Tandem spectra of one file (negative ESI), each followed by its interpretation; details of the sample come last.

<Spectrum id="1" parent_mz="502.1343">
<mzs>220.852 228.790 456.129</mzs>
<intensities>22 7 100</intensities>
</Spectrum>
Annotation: Precursor loses CH2O2 to 456.129. Retention 19.6 min. CE 25.

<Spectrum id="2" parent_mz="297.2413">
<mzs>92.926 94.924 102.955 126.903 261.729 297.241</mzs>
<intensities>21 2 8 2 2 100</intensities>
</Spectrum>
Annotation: Ion formula probably C18H33O3-. This ion alone may not settle the call. Retention 19.6 min. CE 25.

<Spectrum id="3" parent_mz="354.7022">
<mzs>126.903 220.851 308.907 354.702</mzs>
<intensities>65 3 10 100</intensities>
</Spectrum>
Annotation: Reads as inorganic or metal-containing ion. Confidence 0.80. Retention 19.6 min. CE 25.

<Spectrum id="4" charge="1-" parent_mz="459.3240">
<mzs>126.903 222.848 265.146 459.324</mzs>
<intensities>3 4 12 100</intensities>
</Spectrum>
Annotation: Ion formula probably C32H43O2-. This ion alone may not settle the call. Retention 19.6 min. CE 25.

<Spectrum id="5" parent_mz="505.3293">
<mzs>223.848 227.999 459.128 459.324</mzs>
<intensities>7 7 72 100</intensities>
<ion>"" "" "" "C32H43O2- (loss of CH2O2)"</ion>
</Spectrum>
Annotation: Ion formula probably C33H45O4-. This scan alone may not settle the call. Confidence 0.82. Retention 19.6 min. CE 25.

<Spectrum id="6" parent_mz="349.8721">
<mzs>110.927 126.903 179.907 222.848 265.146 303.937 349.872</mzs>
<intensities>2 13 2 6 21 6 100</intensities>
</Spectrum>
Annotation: Reads as inorganic or metal-containing ion. Confidence 0.80. Retention 19.6 min. CE 25.

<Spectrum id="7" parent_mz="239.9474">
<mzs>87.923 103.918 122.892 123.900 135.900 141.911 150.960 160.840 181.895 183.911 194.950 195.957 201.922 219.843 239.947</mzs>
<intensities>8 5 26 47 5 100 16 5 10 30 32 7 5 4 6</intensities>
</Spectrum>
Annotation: Reads as inorganic or metal-containing ion. Confidence 0.80. Retention 19.6 min. CE 25.

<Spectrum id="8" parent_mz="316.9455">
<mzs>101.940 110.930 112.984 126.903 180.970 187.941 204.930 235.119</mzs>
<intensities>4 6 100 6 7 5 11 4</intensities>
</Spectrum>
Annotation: Reads as inorganic or metal-containing ion. Confidence 0.65. The spectrum may be mixed. Retention 19.6 min. CE 25.

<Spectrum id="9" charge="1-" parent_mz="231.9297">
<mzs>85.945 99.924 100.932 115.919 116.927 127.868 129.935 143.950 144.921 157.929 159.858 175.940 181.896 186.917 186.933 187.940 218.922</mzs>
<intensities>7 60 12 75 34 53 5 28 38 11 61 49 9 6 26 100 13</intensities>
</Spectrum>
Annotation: Reads as inorganic or metal-containing ion. Confidence 0.80. Retention 19.6 min. CE 25.

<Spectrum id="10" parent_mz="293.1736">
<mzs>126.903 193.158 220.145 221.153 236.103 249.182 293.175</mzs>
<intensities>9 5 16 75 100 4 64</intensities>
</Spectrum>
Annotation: Tentative formulas, best first: C17H25O4- 0.81. Under C17H25O4-: fragments: 221.153 C14H21O2-, 193.158 C13H21O-. Retention 19.6 min. CE 25.

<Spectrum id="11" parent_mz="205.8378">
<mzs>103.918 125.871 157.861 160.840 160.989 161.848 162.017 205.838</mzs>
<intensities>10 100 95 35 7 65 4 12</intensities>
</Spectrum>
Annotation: Reads as inorganic or metal-containing ion. Confidence 0.80. Retention 19.6 min. CE 25.

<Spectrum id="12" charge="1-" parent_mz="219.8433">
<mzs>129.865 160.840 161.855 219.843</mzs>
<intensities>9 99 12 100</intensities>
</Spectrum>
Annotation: Reads as inorganic or metal-containing ion. This scan alone may not settle the call. Confidence 0.78. Retention 19.6 min. CE 25.

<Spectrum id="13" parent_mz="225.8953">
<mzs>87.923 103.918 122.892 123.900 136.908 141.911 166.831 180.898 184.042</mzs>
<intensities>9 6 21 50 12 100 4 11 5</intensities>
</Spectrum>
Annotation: Reads as inorganic or metal-containing ion. Confidence 0.80. Retention 19.6 min. CE 25.

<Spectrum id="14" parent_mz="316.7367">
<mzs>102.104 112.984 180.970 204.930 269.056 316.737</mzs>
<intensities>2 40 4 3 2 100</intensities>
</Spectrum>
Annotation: Reads as inorganic or metal-containing ion. Confidence 0.80. The spectrum may be mixed. Retention 19.6 min. CE 25.

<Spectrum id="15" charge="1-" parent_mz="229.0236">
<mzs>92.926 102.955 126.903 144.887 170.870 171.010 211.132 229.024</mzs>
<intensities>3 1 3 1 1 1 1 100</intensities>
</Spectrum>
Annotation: Reads as inorganic or metal-containing ion. Confidence 0.80. Retention 19.7 min. CE 25.

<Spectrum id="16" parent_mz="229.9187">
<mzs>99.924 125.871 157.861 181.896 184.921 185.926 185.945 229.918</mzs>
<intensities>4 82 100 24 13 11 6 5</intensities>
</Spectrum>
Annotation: Reads as inorganic or metal-containing ion. Confidence 0.80. The spectrum may be mixed. Retention 19.6 min. CE 25.

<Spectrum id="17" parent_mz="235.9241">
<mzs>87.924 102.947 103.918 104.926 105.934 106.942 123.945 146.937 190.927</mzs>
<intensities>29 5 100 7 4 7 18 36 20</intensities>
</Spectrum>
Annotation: Reads as inorganic or metal-containing ion. Confidence 0.80. Retention 19.6 min. CE 25.

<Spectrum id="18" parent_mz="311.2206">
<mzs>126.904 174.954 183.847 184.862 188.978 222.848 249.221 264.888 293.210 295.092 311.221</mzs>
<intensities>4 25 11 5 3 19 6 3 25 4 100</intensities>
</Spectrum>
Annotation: Ion formula probably C18H31O4-. Retention 19.6 min. CE 25.

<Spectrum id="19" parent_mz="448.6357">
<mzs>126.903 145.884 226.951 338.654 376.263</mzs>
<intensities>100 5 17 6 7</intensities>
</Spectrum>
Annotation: Reads as inorganic or metal-containing ion. Confidence 0.65. Retention 19.6 min. CE 25.

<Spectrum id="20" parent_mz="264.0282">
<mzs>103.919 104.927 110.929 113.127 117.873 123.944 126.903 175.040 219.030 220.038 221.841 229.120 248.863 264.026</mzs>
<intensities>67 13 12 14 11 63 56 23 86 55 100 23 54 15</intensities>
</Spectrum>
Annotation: Reads as inorganic or metal-containing ion. Confidence 0.80. Retention 19.6 min. CE 25.

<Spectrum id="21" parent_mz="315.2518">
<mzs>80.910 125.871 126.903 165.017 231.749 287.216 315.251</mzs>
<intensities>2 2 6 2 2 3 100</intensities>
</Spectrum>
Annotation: Ion formula probably C18H35O4-. This scan alone may not settle the call. Retention 19.6 min. CE 25.

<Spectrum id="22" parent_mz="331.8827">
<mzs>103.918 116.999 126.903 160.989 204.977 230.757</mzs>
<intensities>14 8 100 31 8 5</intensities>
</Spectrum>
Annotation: Reads as inorganic or metal-containing ion. Confidence 0.80. Retention 19.7 min. CE 25.

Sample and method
Source: Mus musculus
Instrument: Thermo Q Exactive Plus Orbitrap
Treatment: high-fat diet
Genotype: LBP overexpression knock-in (LBP KI/KI)
Method: negative mode, reversed phase C18
Material: liver
Time: 16 weeks
This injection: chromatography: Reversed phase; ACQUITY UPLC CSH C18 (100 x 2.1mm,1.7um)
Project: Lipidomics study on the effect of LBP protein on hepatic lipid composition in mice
